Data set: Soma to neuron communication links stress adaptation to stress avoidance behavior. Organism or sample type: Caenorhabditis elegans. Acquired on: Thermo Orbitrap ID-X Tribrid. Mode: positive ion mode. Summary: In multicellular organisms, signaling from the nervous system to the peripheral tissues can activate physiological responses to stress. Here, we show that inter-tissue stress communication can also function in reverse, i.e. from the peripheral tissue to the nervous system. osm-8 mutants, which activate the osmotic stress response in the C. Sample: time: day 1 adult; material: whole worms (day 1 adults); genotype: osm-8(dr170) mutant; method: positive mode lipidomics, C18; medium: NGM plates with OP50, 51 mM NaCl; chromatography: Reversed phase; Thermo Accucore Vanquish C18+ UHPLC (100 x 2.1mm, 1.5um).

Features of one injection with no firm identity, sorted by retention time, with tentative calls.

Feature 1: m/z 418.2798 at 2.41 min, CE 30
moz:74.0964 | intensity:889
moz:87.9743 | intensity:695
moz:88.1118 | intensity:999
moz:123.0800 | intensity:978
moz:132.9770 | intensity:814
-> Best ion formula, uncertain: C21H40NO7+. Confidence 0.54. The spectrum may be mixed.
Peak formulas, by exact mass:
  132.9770: C3HO6+
  123.0800: C8H11O+
  88.1118: C5H14N+
  74.0964: C4H12N+

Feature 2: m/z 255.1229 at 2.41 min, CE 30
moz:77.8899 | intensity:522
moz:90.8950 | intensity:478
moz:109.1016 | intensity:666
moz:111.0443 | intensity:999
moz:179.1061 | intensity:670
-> Best ion formula, uncertain: C13H19O5+. A better scan would help confirm this. Confidence 0.83. The spectrum may be mixed.
Peak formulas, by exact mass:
  179.1061: C11H15O2+ (C2H4O3 lost)
  111.0443: C6H7O2+
  109.1016: C8H13+

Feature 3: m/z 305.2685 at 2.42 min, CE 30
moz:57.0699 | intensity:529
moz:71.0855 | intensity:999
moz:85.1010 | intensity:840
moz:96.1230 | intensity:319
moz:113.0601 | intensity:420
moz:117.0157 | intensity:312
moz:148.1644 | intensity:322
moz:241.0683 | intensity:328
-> Likely formula C17H36O4 ([M+H]+, ion C17H37O4+). Confidence 0.76. The spectrum may be mixed.
Peak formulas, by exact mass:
  113.0601: C6H9O2+
  85.1010: C6H13+
  71.0855: C5H11+
  57.0699: C4H9+
Structure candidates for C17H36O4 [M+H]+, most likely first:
  0.26 2-[2-(2-undecoxyethoxy)ethoxy]ethanol, CCCCCCCCCCCOCCOCCOCCO
  0.08 2-[2-[2-(8-methyldecoxy)ethoxy]ethoxy]ethanol, CCC(C)CCCCCCCOCCOCCOCCO
  0.03 3-(2-dodecoxyethoxy)propane-1,2-diol, CCCCCCCCCCCCOCCOCC(O)CO
  0.03 2-[2-[2-(9-methyldecoxy)ethoxy]ethoxy]ethanol, CC(C)CCCCCCCCOCCOCCOCCO
  0.60 none of these
